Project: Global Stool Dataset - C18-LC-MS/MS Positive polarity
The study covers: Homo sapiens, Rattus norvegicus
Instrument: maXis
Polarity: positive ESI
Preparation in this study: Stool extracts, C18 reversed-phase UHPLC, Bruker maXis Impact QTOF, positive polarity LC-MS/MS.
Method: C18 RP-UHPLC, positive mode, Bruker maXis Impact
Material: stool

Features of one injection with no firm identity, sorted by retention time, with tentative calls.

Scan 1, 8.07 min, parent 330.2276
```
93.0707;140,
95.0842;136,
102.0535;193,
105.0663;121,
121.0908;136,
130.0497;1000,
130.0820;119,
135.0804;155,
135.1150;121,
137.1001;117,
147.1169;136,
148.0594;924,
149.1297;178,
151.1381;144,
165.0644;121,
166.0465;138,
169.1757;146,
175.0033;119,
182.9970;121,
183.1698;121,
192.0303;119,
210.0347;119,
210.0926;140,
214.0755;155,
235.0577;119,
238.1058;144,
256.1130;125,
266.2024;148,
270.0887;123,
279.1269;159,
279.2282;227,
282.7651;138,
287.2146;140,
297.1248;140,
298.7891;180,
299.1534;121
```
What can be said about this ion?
Tentatively glutamate dodecanoic acid, CCCCCCCCCCCC(=O)NC(CCC(=O)O)C(=O)O or a related isomer (C17H31NO5, [M+H]+). Much of the strong signal is not assigned to this ion.

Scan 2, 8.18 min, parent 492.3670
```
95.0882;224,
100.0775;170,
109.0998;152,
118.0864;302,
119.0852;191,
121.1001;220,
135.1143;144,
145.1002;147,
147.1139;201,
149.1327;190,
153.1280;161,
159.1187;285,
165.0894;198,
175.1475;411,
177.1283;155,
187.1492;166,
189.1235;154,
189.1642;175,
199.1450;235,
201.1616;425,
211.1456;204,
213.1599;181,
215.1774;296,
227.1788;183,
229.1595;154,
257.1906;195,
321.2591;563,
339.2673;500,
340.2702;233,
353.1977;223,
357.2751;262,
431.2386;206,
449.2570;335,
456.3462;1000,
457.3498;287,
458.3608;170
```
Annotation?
Ion formula C29H50NO5+; adduct and structure open. A better scan would help confirm this. Much of the strong signal is not assigned to this ion.

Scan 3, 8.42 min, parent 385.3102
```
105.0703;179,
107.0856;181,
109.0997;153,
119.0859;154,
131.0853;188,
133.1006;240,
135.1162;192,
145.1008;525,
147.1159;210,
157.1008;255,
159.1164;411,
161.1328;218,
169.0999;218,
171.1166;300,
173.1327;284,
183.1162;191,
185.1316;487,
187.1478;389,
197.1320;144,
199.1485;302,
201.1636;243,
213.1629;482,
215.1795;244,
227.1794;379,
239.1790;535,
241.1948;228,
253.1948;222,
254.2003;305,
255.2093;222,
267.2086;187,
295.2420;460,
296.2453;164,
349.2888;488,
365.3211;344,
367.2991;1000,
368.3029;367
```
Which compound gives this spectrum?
Ion formula C26H41O2+; adduct and structure open. Likely class: Steroids and steroid derivatives. A better scan would help confirm this.
Peaks:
  105.0703 C8H9+
  107.0856 C8H11+
  119.0859 C9H11+
  131.0853 C10H11+
  133.1006 C10H13+
  135.1162 C10H15+
  145.1008 C11H13+
  147.1159 C11H15+
  157.1008 C12H13+
  159.1164 C12H15+
  161.1328 C12H17+
  169.0999 C13H13+
  171.1166 C13H15+
  173.1327 C13H17+
  183.1162 C14H15+
  185.1316 C14H17+
  187.1478 C14H19+
  197.1320 C15H17+
  199.1485 C15H19+
  201.1636 C15H21+
  213.1629 C16H21+
  215.1795 C16H23+
  227.1794 C17H23+
  239.1790 C18H23+
  241.1948 C18H25+
  253.1948 C19H25+
  255.2093 C19H27+
  267.2086 C20H27+
  295.2420 C22H31+ (loss of C4H10O2)
  349.2888 C26H37+ (loss of 2 H2O)
  367.2991 C26H39O+ (loss of H2O)

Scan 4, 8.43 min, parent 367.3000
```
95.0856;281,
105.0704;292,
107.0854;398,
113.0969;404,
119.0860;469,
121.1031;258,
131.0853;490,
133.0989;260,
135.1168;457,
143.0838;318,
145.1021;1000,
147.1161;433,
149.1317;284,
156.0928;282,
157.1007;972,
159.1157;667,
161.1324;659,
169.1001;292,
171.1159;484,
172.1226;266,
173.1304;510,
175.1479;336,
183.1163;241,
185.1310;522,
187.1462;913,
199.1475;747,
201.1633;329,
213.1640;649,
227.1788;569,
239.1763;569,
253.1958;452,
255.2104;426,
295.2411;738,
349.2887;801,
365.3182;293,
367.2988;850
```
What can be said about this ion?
Ion formula C26H39O+; adduct and structure open. Likely class: Steroids and steroid derivatives.
Peaks:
  95.0856 C7H11+
  105.0704 C8H9+
  107.0854 C8H11+
  113.0969 C7H13O+
  119.0860 C9H11+
  131.0853 C10H11+
  135.1168 C10H15+
  147.1161 C11H15+
  149.1317 C11H17+
  156.0928 C12H12+•
  157.1007 C12H13+
  159.1157 C12H15+
  161.1324 C12H17+
  169.1001 C13H13+
  171.1159 C13H15+
  175.1479 C13H19+
  183.1163 C14H15+
  185.1310 C14H17+
  199.1475 C15H19+
  201.1633 C15H21+
  213.1640 C16H21+
  227.1788 C17H23+
  253.1958 C19H25+
  255.2104 C19H27+
  295.2411 C22H31+ (loss of C4H8O)
  349.2887 C26H37+ (loss of H2O)
  367.2988 C26H39O+ precursor

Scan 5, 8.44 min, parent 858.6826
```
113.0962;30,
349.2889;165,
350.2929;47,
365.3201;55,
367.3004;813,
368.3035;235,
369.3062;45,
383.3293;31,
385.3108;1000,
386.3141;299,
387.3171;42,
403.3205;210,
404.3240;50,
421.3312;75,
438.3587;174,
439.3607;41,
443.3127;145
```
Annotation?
Ion formula probably C52H92NO8+. Another ion of the same compound would help confirm this.
Peaks:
  349.2889 C26H37+
  365.3201 C27H41+
  367.3004 C26H39O+
  385.3108 C26H41O2+
  403.3205 C26H43O3+
  421.3312 C26H45O4+
  438.3587 C26H48NO4+
  443.3127 C28H43O4+

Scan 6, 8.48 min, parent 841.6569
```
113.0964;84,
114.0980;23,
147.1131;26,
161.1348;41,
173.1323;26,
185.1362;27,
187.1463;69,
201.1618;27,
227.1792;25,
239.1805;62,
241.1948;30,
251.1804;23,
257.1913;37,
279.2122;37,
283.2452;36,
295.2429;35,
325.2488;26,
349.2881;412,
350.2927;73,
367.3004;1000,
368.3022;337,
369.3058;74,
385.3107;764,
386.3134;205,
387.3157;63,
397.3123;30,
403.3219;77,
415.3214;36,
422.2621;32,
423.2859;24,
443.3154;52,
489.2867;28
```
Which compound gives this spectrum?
Ion formula probably C52H89O8+. Likely class: Steroids and steroid derivatives.
Possible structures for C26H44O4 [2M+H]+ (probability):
  CCC(=O)CCC(C)C1CCC2C3C(O)CC4CC(O)CCC4(C)C3CC(O)C12C, p=0.30
  not listed, p=0.70
Peaks:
  113.0964 C7H13O+
  239.1805 C18H23+
  349.2881 C26H37+
  367.3004 C26H39O+
  385.3107 C26H41O2+
  403.3219 C26H43O3+
  443.3154 C28H43O4+

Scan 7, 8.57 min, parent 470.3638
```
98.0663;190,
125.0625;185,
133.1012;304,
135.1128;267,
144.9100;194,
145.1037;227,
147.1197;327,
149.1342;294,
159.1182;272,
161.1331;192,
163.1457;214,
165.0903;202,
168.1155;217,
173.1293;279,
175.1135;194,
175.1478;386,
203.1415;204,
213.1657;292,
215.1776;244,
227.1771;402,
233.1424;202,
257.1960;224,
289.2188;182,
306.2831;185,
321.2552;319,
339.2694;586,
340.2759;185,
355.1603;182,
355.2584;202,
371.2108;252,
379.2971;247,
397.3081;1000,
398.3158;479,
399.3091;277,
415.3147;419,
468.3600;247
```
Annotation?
Ion formula probably C30H48NO3+. Much of the strong signal is not assigned to this ion.

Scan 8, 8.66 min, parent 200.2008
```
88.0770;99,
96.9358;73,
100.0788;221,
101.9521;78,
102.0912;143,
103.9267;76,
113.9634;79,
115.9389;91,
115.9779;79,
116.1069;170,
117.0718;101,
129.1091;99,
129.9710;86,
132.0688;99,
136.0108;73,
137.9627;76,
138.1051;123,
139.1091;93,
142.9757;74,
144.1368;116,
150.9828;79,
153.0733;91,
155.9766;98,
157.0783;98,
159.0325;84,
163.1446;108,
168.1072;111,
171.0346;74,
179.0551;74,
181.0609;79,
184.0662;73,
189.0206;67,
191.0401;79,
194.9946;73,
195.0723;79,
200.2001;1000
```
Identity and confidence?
Likely formula C12H25NO ([M+H]+, ion C12H26NO+).

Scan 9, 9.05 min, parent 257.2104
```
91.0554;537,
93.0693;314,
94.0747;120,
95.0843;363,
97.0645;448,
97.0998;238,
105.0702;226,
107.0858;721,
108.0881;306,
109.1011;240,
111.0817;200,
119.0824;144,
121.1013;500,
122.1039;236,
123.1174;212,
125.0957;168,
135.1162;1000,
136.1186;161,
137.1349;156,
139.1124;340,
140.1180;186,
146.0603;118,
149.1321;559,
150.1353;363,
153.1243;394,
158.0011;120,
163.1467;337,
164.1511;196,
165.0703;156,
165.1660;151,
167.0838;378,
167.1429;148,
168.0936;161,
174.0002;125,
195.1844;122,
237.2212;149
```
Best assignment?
Ion formula probably C15H29O3+.

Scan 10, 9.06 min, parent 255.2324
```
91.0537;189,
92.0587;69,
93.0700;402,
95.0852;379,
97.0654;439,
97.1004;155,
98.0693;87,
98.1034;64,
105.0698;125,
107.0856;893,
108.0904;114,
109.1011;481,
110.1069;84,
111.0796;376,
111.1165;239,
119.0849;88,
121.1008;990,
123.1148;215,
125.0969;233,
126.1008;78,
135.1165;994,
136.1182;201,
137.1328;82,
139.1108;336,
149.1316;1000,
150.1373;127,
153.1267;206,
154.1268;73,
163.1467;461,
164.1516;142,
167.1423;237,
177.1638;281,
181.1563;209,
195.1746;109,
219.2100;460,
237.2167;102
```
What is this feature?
Ion formula C16H31O2+; adduct and structure open.
Peaks:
  91.0537 C7H7+
  93.0700 C7H9+
  95.0852 C7H11+
  97.0654 C6H9O+
  97.1004 C7H13+
  105.0698 C8H9+
  107.0856 C8H11+
  109.1011 C8H13+
  111.0796 C7H11O+
  111.1165 C8H15+
  119.0849 C9H11+
  121.1008 C9H13+
  125.0969 C8H13O+
  135.1165 C10H15+
  137.1328 C10H17+
  139.1108 C9H15O+
  153.1267 C10H17O+
  167.1423 C11H19O+ (loss of C5H12O)
  177.1638 C13H21+ (loss of C3H10O2)
  195.1746 C13H23O+ (loss of C3H8O)
  219.2100 C16H27+ (loss of 2 H2O)

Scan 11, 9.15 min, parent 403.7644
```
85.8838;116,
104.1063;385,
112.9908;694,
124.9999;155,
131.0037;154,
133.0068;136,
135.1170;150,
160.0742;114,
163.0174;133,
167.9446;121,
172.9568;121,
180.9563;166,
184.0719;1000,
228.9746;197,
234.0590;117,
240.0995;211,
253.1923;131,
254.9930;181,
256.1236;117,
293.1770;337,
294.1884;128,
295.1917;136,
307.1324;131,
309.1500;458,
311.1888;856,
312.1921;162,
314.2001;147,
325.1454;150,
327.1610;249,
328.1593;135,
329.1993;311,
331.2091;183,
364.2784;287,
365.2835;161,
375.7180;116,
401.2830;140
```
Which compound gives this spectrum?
By mass alone: 135.1170 C10H15+, 104.1063 C5H14NO+. Possible markers: 104.1063 (choline).

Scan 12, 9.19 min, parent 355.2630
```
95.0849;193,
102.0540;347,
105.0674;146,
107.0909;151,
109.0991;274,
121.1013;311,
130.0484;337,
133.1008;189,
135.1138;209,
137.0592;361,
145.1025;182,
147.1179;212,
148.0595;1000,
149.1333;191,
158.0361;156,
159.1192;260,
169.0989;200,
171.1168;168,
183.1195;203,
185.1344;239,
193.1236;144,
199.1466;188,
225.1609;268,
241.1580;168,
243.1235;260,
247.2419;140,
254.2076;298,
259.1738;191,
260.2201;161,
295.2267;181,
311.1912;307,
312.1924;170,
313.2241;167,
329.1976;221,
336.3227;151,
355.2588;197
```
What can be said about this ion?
Ion formula probably C24H35O2+. Much of the strong signal is not assigned to this ion.

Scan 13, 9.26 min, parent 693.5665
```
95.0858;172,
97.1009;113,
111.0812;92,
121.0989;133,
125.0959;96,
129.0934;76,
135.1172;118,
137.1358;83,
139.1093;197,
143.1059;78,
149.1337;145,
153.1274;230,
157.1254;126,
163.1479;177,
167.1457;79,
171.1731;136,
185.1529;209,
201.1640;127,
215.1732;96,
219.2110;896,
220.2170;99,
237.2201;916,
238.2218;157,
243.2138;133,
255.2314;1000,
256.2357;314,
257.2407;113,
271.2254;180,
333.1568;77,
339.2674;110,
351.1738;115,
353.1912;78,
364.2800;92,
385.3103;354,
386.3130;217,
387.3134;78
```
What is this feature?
Ion formula probably C42H77O7+.
Peaks:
  95.0858 C7H11+
  97.1009 C7H13+
  111.0812 C7H11O+
  125.0959 C8H13O+
  135.1172 C10H15+
  143.1059 C8H15O2+
  153.1274 C10H17O+
  163.1479 C12H19+
  171.1731 C11H23O+
  185.1529 C11H21O2+
  201.1640 C15H21+
  219.2110 C16H27+
  237.2201 C16H29O+
  255.2314 C16H31O2+
  271.2254 C16H31O3+
  339.2674 C24H35O+

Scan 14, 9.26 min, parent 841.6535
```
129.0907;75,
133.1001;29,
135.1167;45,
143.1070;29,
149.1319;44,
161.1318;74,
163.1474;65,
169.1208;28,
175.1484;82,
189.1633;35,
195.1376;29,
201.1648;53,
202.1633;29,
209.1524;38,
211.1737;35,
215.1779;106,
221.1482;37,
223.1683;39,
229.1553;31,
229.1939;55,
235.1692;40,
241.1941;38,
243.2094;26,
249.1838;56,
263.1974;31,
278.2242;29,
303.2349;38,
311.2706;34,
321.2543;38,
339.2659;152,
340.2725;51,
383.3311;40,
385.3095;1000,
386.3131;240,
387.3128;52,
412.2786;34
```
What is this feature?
Ion formula probably C52H89O8+.
Peaks:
  129.0907 C7H13O2+
  135.1167 C10H15+
  149.1319 C11H17+
  161.1318 C12H17+
  163.1474 C12H19+
  175.1484 C13H19+
  201.1648 C15H21+
  215.1779 C16H23+
  229.1939 C17H25+
  235.1692 C15H23O2+
  249.1838 C16H25O2+
  339.2659 C24H35O+
  383.3311 C27H43O+
  385.3095 C26H41O2+

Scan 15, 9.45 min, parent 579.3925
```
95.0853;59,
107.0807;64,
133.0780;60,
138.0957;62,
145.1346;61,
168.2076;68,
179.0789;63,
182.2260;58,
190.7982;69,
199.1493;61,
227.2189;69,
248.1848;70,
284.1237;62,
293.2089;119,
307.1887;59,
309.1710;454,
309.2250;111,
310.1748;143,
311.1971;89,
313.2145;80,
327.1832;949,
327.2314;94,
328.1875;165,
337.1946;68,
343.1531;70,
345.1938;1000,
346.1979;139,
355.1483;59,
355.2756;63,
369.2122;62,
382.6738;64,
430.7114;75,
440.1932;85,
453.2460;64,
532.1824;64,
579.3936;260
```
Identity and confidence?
By mass alone: 107.0807 C3H11N2O2+, 95.0853 C7H11+.

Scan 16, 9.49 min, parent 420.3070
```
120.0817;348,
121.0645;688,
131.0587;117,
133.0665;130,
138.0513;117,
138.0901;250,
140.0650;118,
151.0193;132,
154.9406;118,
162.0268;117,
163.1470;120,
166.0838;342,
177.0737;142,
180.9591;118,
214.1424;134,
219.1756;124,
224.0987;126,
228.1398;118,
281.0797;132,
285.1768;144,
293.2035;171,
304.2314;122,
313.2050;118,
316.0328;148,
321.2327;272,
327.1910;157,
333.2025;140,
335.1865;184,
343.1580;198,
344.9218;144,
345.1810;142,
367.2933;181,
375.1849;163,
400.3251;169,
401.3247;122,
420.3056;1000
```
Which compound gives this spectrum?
Formula candidates: C20H42N3O6+ (40% of fragment height). By mass alone: 120.0817 C8H10N+. Possible markers: 120.0817 (phenylalanine immonium).
